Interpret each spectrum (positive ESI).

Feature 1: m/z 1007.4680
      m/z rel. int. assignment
  70.0656       744  C4H8N+
 136.0759       178 C8H10NO+
 213.0876       250 C9H13N2O4+
 223.1082      1000 C11H15N2O3+
 251.1029       419 C12H15N2O4+
 270.1086       157 C11H16N3O5+
 287.1361       159
 380.1467       181
 398.1684       166
 515.2481       411
Interpretation: Tentative composition C44H67N10O17+. Likely class: Polypeptides. Retention 176 s.

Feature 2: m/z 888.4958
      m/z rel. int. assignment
  70.0655       465  C4H8N+
  72.0812      1000 C4H10N+
  84.0809       276 C5H10N+
  86.0967       697 C5H12N+
 129.1023       321 C6H13N2O+
 159.0919       988 C10H11N2+
 204.1347       524 C8H18N3O3+
 211.1448       262 C11H19N2O2+
 269.1258       235
 390.2145       296
Interpretation: Tentative composition C41H66N11O11+. Retention 176 s.

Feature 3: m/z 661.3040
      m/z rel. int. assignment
  70.0655       860  C4H8N+
  72.0812       411 C4H10N+
  86.0966      1000 C5H12N+
 159.0913       204 C10H11N2+
 173.1287       228 C8H17N2O2+
 201.1234       313 C9H17N2O3+
 215.1387       234 C10H19N2O3+
 398.2062       210 C20H29N3NaO4+
 455.2308       219
 661.3062       492 precursor
Interpretation: Ion C30H46N4NaO11+, likely [M+Na]+ of C30H46N4O11; structure open. A better scan would help confirm this. Retention 176 s.
Structure candidates for C30H46N4O11 [M+Na]+, most likely first: 0.08 CC(C)CC(NC(=O)C(NCC(=O)C(O)C(O)C(O)CO)C(C)O)C(=O)NC(Cc1ccccc1)C(=O)N1CCCC1C(=O)O (in silico); 0.06 CC(C)CC(NC(=O)C1CCCN1C(=O)C(NCC(=O)C(O)C(O)C(O)CO)C(C)O)C(=O)NC(Cc1ccccc1)C(=O)O (in silico); 0.86 other

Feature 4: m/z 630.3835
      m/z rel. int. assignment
  70.0655       464  C4H8N+
  72.0812       133 C4H10N+
  86.0966      1000 C5H12N+
 110.0714       114 C5H8N3+
 143.1182       142 C7H15N2O+
 169.1338        92 C9H17N2O+
 171.1130       129 C8H15N2O2+
 272.1605       158 C12H22N3O4+
 297.1558       144
 315.1666        86
Interpretation: Tentative composition C28H52N7O9+. A better scan would help confirm this. Retention 177 s.

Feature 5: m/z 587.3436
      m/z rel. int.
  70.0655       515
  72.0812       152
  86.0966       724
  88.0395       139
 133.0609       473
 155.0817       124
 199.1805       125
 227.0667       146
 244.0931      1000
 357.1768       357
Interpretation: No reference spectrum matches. Ranked ion formulas (unconfirmed): C31H47N4O7+ (97% of fragment height). Low-mass fragments fit 155.0817 C7H11N2O2+, 88.0395 C3H6NO2+, 86.0966 C5H12N+, 72.0812 C4H10N+, 70.0655 C4H8N+. Often a marker: 86.0966 (leucine or isoleucine immonium), 70.0655 (proline immonium); isomers are possible. Retention 178 s.

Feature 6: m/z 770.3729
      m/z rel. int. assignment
  70.0655      1000  C4H8N+
  86.0966       204 C5H12N+
 120.0809       739 C8H10N+
 171.1131       292 C8H15N2O2+
 191.1180       211 C11H15N2O+
 199.1079       350 C9H15N2O3+
 219.1131       257 C12H15N2O2+
 282.1446       150 C13H20N3O4+
 288.1345       241 C15H18N3O3+
 318.1664       605 C13H24N3O6+
Interpretation: Tentative composition C37H52N7O11+. Likely class: Carboxylic acids and derivatives. Retention 178 s.

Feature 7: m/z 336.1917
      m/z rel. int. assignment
  70.0655       180  C4H8N+
  72.0812        63 C4H10N+
  86.0966       733 C5H12N+
 120.0810       624 C8H10N+
 143.1182      1000 C7H15N2O+
 146.0602        43 C9H8NO+
 166.0866       330 C9H12NO2+
 171.1130       160 C8H15N2O2+
Interpretation: Tentatively Gly-Leu-Phe, CC(C)CC(NC(=O)CN)C(=O)NC(Cc1ccccc1)C(=O)O or a related isomer (C17H25N3O4, [M+H]+). Retention 179 s.
Structure candidates for C17H25N3O4 [M+H]+, most likely first: 0.22 Gly-Ile-Phe, CCC(C)C(NC(=O)CN)C(=O)NC(Cc1ccccc1)C(=O)O; 0.19 Gly-Leu-Phe, CC(C)CC(NC(=O)CN)C(=O)NC(Cc1ccccc1)C(=O)O; 0.59 other

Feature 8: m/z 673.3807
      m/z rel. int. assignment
  70.0655       639  C4H8N+
  72.0811       236 C4H10N+
  86.0966      1000 C5H12N+
 102.0551       140 C4H8NO2+
 157.1338       475 C8H17N2O+
 185.1288       422 C9H17N2O2+
 200.1394       124 C9H18N3O2+
 201.1231       109 C9H17N2O3+
 314.1707       245 C14H24N3O5+
 413.2396       147 C19H33N4O6+
Interpretation: Tentative composition C35H53N4O9+. Retention 179 s.

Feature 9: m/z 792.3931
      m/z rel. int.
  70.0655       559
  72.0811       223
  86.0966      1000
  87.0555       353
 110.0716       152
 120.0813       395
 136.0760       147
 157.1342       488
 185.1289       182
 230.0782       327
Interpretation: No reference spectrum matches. No formula scored well. Low-mass fragments fit 157.1342 C8H17N2O+, 136.0760 C8H10NO+, 120.0813 C8H10N+, 110.0716 C5H8N3+, 87.0555 C3H7N2O+, 86.0966 C5H12N+, 72.0811 C4H10N+, 70.0655 C4H8N+. Often a marker: 120.0813 (phenylalanine immonium), 110.0716 (histidine immonium), 86.0966 (leucine or isoleucine immonium); isomers are possible. Retention 180 s.

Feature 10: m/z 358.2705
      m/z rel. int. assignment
  70.0656       140  C4H8N+
  72.0812        93 C4H10N+
  86.0966      1000 C5H12N+
 110.0715        56 C5H8N3+
 120.0810        49 C8H10N+
 199.1808       365 C11H23N2O+
 227.1760        95 C12H23N2O2+
Interpretation: Ion C18H36N3O4+, likely [M+H]+ of C18H35N3O4; structure open. Retention 181 s.
Structure candidates for C18H35N3O4 [M+H]+, most likely first: 0.15 Leu-leu-leu, CC(C)CC(N)C(=O)NC(CC(C)C)C(=O)NC(CC(C)C)C(=O)O; 0.04 Ile-Ile-Ile, CCC(C)C(N)C(=O)NC(C(=O)NC(C(=O)O)C(C)CC)C(C)CC; 0.81 other

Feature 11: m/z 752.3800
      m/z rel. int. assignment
  70.0655       336  C4H8N+
  86.0966      1000 C5H12N+
 120.0811       137 C8H10N+
 136.0760       644 C8H10NO+
 143.1181       382 C7H15N2O+
 171.1130       230 C8H15N2O2+
 193.0972       133 C10H13N2O2+
 249.1083       260
 261.1599       202 C15H21N2O2+
 476.2869       105
Interpretation: Tentative composition C32H55N7NaO12+. This ion alone may not settle the call. Retention 181 s.

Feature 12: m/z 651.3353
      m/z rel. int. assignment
  70.0655       197  C4H8N+
  72.0812       134 C4H10N+
  86.0966       326 C5H12N+
 120.0810      1000 C8H10N+
 159.0768       168 C6H11N2O3+
 187.1080       461 C8H15N2O3+
 215.1032       339 C9H15N2O4+
 233.1653       147 C14H21N2O+
 272.1604       106 C12H22N3O4+
 362.1720       238 C18H24N3O5+
Interpretation: Tentative composition C30H47N6O10+. This ion alone may not settle the call. Retention 181 s.

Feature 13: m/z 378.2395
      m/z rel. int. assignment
  70.0655       194  C4H8N+
  72.0812       260 C4H10N+
  86.0966      1000 C5H12N+
 110.0715       129 C5H8N3+
 120.0810       444 C8H10N+
 185.1651       368 C10H21N2O+
 213.1600       121 C11H21N2O2+
 233.1651       225 C14H21N2O+
 261.1602        45 C15H21N2O2+
Interpretation: Tentatively Val-Ile-Phe, CCC(C)C(NC(=O)C(N)C(C)C)C(=O)NC(Cc1ccccc1)C(=O)O or a related isomer (C20H31N3O4, [M+H]+). Likely class: Polypeptides. Retention 181 s.
Structure candidates for C20H31N3O4 [M+H]+, most likely first: 0.19 Val-Leu-Phe, CC(C)CC(NC(=O)C(N)C(C)C)C(=O)NC(Cc1ccccc1)C(=O)O; 0.08 Val-Ile-Phe, CCC(C)C(NC(=O)C(N)C(C)C)C(=O)NC(Cc1ccccc1)C(=O)O; 0.73 other

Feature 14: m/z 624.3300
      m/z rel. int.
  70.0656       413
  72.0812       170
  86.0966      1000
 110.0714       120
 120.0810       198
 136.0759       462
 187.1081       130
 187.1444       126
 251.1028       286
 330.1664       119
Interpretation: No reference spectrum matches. No formula scored well. Low-mass fragments fit 136.0759 C8H10NO+, 120.0810 C8H10N+, 110.0714 C5H8N3+, 86.0966 C5H12N+, 72.0812 C4H10N+, 70.0656 C4H8N+. Often a marker: 136.0759 (tyrosine immonium), 120.0810 (phenylalanine immonium), 86.0966 (leucine or isoleucine immonium); isomers are possible. Retention 182 s.

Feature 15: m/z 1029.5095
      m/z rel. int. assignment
  70.0656      1000  C4H8N+
 104.0529       332 C4H10NS+
 120.0809       735 C8H10N+
 129.1023       448 C6H13N2O+
 181.0972       392 C9H13N2O2+
 206.0995       377
 248.1609       395 C10H22N3O4+
 251.1215       915
 279.1163       467
 446.2618       512
Interpretation: Tentative composition C48H73N10O13S+. Retention 182 s.
Structure candidates for C48H72N10O13S [M+H]+, most likely first: 0.12 CSCCC(N)C(=O)NC(Cc1ccccc1)C(=O)NC(C)C(=O)NC(CO)C(=O)NC(Cc1ccccc1)C(=O)N1CCCC1C(=O)NC(C(=O)NC(C(=O)NC(CCCCN)C(=O)O)C(C)O)C(C)O (in silico); 0.88 other

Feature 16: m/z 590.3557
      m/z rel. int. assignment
  70.0656       884  C4H8N+
  72.0812       425 C4H10N+
  86.0966      1000 C5H12N+
 110.0711       150 C5H8N3+
 116.0709       246 C5H10NO2+
 120.0810       284 C8H10N+
 136.0760       396 C8H10NO+
 185.1652       258 C10H21N2O+
 213.1599       354 C11H21N2O2+
 312.2275       142 C16H30N3O3+
Interpretation: Tentatively CC(C)CC(N)C(=O)NC(C(=O)NC(C(=O)NC(Cc1ccc(O)cc1)C(=O)N1CCCC1C(=O)O)C(C)C)C(C)C or a related isomer (C30H47N5O7, [M+H]+). Retention 183 s.
Structure candidates for C30H47N5O7 [M+H]+, most likely first: 0.40 CC(C)CC(N)C(=O)NC(C(=O)NC(C(=O)NC(Cc1ccc(O)cc1)C(=O)N1CCCC1C(=O)O)C(C)C)C(C)C; 0.03 CC(C)CC(NC(=O)C(N)C(C)C)C(=O)NC(C(=O)NC(Cc1ccc(O)cc1)C(=O)N1CCCC1C(=O)O)C(C)C (in silico); 0.57 other

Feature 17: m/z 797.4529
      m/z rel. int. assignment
  70.0655       771  C4H8N+
  72.0812       593 C4H10N+
  86.0967       490 C5H12N+
 147.0767       273 C5H11N2O3+
 184.1084       107 C8H14N3O2+
 212.1034      1000 C9H14N3O3+
 214.1190       306 C9H16N3O3+
 260.1605       149 C11H22N3O4+
 325.1872       268
 471.2573       498
Interpretation: Ion C35H61N10O11+, likely [M+H]+ of C35H60N10O11; structure open. Likely class: Polypeptides. Retention 183 s.

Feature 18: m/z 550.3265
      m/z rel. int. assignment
  70.0655       459  C4H8N+
  72.0812       574 C4H10N+
  86.0966      1000 C5H12N+
 110.0715       154 C5H8N3+
 120.0810       267 C8H10N+
 145.0974       464 C6H13N2O2+
 166.0866       249 C9H12NO2+
 173.0923       536 C7H13N2O3+
 185.1651       472 C10H21N2O+
 213.1599       339 C11H21N2O2+
Interpretation: Ion C27H44N5O7+, likely [M+H]+ of C27H43N5O7; structure open. Likely class: Carboxylic acids and derivatives. Retention 183 s.

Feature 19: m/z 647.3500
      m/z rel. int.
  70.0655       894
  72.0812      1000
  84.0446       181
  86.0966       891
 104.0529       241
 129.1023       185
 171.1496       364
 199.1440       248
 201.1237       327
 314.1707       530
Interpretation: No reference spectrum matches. Ranked ion formulas (unconfirmed): C29H51N4O12+ (95% of fragment height). Low-mass fragments fit 171.1496 C9H19N2O+, 129.1023 C6H13N2O+, 86.0966 C5H12N+, 84.0446 C4H6NO+, 72.0812 C4H10N+, 70.0655 C4H8N+. Often a marker: 86.0966 (leucine or isoleucine immonium), 84.0446 (glutamate or glutamine fragment), 70.0655 (proline immonium); isomers are possible. Retention 184 s.

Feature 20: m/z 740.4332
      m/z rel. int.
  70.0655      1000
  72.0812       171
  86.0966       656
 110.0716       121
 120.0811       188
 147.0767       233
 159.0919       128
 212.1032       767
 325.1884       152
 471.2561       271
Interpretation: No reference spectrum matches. No formula scored well. Low-mass fragments fit 159.0919 C10H11N2+, 147.0767 C5H11N2O3+, 120.0811 C8H10N+, 110.0716 C5H8N3+, 86.0966 C5H12N+, 72.0812 C4H10N+, 70.0655 C4H8N+. Often a marker: 120.0811 (phenylalanine immonium), 86.0966 (leucine or isoleucine immonium), 70.0655 (proline immonium); isomers are possible. Retention 184 s.

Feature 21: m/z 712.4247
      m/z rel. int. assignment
  70.0655       968  C4H8N+
  86.0966       417 C5H12N+
 127.0868       148 C6H11N2O+
 155.0817       863 C7H11N2O2+
 203.1394       105 C9H19N2O3+
 256.1295       147 C11H18N3O4+
 284.1241      1000 C12H18N3O5+
 369.2140       123
 397.2088       327
 486.2565       690 C21H36N5O8+
Interpretation: Ion C33H58N7O10+, likely [M+H]+ of C33H57N7O10; structure open. Retention 186 s.

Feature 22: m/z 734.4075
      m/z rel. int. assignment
  70.0655       940  C4H8N+
  72.0811       421 C4H10N+
  86.0967      1000 C5H12N+
 110.0716       342 C5H8N3+
 120.0808       488 C8H10N+
 136.0760       414 C8H10NO+
 421.2442       362
 504.2801       444
 550.2876       323
 734.4075       844 precursor
Interpretation: Ion C33H57N7NaO10+, likely [M+Na]+ of C33H57N7O10; structure open. This ion alone may not settle the call. Retention 186 s.

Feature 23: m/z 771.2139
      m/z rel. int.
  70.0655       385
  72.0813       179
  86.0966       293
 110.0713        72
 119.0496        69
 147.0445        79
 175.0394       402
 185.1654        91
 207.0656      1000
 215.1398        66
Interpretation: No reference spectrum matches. No formula scored well. Low-mass fragments fit 110.0713 C5H8N3+, 86.0966 C5H12N+, 72.0813 C4H10N+, 70.0655 C4H8N+. Often a marker: 86.0966 (leucine or isoleucine immonium), 70.0655 (proline immonium); isomers are possible. Retention 186 s.

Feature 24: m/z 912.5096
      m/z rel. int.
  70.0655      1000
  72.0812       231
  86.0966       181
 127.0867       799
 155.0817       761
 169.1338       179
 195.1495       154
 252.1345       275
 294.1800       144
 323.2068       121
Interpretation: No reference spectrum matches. No formula scored well. Low-mass fragments fit 169.1338 C9H17N2O+, 155.0817 C7H11N2O2+, 127.0867 C6H11N2O+, 86.0966 C5H12N+, 72.0812 C4H10N+, 70.0655 C4H8N+. Often a marker: 86.0966 (leucine or isoleucine immonium), 70.0655 (proline immonium); isomers are possible. Retention 187 s.

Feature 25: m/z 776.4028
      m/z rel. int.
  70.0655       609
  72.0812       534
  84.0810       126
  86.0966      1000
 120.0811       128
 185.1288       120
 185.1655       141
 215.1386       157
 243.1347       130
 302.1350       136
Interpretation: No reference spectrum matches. No formula scored well. Low-mass fragments fit 120.0811 C8H10N+, 86.0966 C5H12N+, 84.0810 C5H10N+, 72.0812 C4H10N+, 70.0655 C4H8N+. Often a marker: 86.0966 (leucine or isoleucine immonium), 70.0655 (proline immonium); isomers are possible. Retention 187 s.

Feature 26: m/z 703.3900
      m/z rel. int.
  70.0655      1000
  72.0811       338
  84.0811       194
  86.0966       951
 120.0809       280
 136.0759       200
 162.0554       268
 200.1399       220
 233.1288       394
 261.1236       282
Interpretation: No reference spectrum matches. No formula scored well. Low-mass fragments fit 136.0759 C8H10NO+, 120.0809 C8H10N+, 86.0966 C5H12N+, 84.0811 C5H10N+, 72.0811 C4H10N+, 70.0655 C4H8N+. Often a marker: 136.0759 (tyrosine immonium), 120.0809 (phenylalanine immonium), 86.0966 (leucine or isoleucine immonium); isomers are possible. Retention 189 s.

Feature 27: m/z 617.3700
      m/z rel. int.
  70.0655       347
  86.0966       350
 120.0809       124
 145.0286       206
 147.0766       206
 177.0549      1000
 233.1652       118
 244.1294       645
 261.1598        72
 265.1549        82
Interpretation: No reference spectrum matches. Ranked ion formulas (unconfirmed): C36H49N4O5+ (97% of fragment height). Low-mass fragments fit 147.0766 C5H11N2O3+, 120.0809 C8H10N+, 86.0966 C5H12N+, 70.0655 C4H8N+. Often a marker: 86.0966 (leucine or isoleucine immonium), 70.0655 (proline immonium); isomers are possible. Retention 189 s.

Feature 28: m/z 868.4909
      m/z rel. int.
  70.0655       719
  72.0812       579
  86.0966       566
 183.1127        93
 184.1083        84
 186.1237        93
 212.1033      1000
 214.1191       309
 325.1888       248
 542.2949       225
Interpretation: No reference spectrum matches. No formula scored well. Low-mass fragments fit 86.0966 C5H12N+, 72.0812 C4H10N+, 70.0655 C4H8N+. Often a marker: 86.0966 (leucine or isoleucine immonium), 70.0655 (proline immonium); isomers are possible. Retention 190 s.

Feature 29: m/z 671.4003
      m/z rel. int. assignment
  70.0655      1000  C4H8N+
  72.0812       195 C4H10N+
  86.0966       413 C5H12N+
 185.1652       210 C10H21N2O+
 199.1080       364 C9H15N2O3+
 213.1603       176 C11H21N2O2+
 215.1392        89 C10H19N2O3+
 227.1031       410 C10H15N2O4+
 243.1344       218 C11H19N2O4+
 358.1982       584 C16H28N3O6+
Interpretation: Ion C31H55N6O10+, likely [M+H]+ of C31H54N6O10; structure open. Retention 190 s.

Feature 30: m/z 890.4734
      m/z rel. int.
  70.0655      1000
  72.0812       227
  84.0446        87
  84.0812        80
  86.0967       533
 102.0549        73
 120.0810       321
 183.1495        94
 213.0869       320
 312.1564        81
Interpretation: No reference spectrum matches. No formula scored well. Low-mass fragments fit 120.0810 C8H10N+, 102.0549 C4H8NO2+, 86.0967 C5H12N+, 84.0812 C5H10N+, 84.0446 C4H6NO+, 72.0812 C4H10N+, 70.0655 C4H8N+. Often a marker: 120.0810 (phenylalanine immonium), 86.0967 (leucine or isoleucine immonium), 70.0655 (proline immonium); isomers are possible. Retention 190 s.

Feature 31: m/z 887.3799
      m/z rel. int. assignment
  70.0655       521  C4H8N+
  72.0811       172 C4H10N+
  86.0966       723 C5H12N+
 120.0810      1000 C8H10N+
 136.0759       161 C8H10NO+
 207.1138       352 C11H15N2O2+
 215.1397       137 C10H19N2O3+
 217.0979       144 C12H13N2O2+
 235.1080       231 C12H15N2O3+
 263.1032       274 C13H15N2O4+
Interpretation: Ion C40H55N8O15+, likely [M+H]+ of C40H54N8O15; structure open. A better scan would help confirm this. Retention 191 s.

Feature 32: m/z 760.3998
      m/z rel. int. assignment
  70.0655       259  C4H8N+
  72.0812      1000 C4H10N+
  86.0966       968 C5H12N+
 143.0817       192 C6H11N2O2+
 159.0919       663 C10H11N2+
 211.1445       318 C11H19N2O2+
 216.0984       179 C8H14N3O4+
 245.0924       482 C13H13N2O3+
 262.1189       333 C13H16N3O3+
 400.2197       277
Interpretation: Ion C35H54N9O10+, likely [M+H]+ of C35H53N9O10; structure open. Likely class: Polypeptides. Retention 191 s.

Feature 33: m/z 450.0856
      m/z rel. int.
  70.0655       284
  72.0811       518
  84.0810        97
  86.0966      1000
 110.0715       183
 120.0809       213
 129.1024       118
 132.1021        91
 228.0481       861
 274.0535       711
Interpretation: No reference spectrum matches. No formula scored well. Precursor loses C6H8O6 to 274.0535. Low-mass fragments fit 132.1021 C6H14NO2+, 129.1024 C6H13N2O+, 120.0809 C8H10N+, 110.0715 C5H8N3+, 86.0966 C5H12N+, 84.0810 C5H10N+, 72.0811 C4H10N+, 70.0655 C4H8N+. Often a marker: 120.0809 (phenylalanine immonium), 110.0715 (histidine immonium), 86.0966 (leucine or isoleucine immonium); isomers are possible. Retention 192 s.

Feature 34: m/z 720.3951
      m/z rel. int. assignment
  70.0656       349  C4H8N+
  72.0812       677 C4H10N+
  86.0966       955 C5H12N+
 118.0864       145 C5H12NO2+
 120.0810      1000 C8H10N+
 219.1498       742 C13H19N2O+
 232.1293       205 C9H18N3O4+
 233.1655       168 C14H21N2O+
 243.1340       163 C11H19N2O4+
 247.1445       644 C14H19N2O2+
Interpretation: Tentative composition C34H54N7O10+. Retention 192 s.

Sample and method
Sample origin: Mus musculus
Instrument: Q Exactive
Study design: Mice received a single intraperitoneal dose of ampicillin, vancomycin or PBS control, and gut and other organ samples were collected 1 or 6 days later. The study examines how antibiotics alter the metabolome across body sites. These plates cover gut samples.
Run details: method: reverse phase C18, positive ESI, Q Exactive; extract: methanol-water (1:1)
Data set: ABX 3D Mouse Plates 1-16
